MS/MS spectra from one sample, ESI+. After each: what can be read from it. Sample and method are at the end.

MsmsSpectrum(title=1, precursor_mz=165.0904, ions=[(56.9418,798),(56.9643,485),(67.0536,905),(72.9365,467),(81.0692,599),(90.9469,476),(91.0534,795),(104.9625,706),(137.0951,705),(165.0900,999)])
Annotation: Best ion formula, uncertain: C10H13O2+. Confidence 0.90. RT = 19.8 min.
Annotated peaks: m/z 67.0536 C5H7+ loss of C5H6O2; m/z 81.0692 C6H9+ loss of C4H4O2; m/z 91.0534 C7H7+ loss of C3H6O2; m/z 137.0951 C9H13O+ loss of CO; m/z 165.0900 precursor

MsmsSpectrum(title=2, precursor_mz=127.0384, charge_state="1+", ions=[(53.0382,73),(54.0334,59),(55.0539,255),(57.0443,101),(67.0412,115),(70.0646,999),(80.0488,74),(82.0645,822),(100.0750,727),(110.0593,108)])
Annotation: By mass alone: 57.0443 C2H5N2+, 55.0539 C4H7+, 54.0334 C3H4N+, 53.0382 C4H5+. No formula scored well. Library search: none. RT = 19.8 min

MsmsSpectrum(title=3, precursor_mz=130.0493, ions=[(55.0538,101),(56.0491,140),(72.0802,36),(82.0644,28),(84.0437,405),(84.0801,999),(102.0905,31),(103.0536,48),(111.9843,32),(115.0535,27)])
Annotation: C5H8NO3+; most likely C5H7NO3 as [M+H]+. No structure assigned. RT = 19.8 min

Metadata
Organism or sample type: Homo sapiens
MS platform: Orbitrap Fusion Lumos
Sample metadata: material: plasma (NIST SRM 1950); extract: cold ethanol protein precipitation; method: C18 HSS T3, positive mode
Dataset: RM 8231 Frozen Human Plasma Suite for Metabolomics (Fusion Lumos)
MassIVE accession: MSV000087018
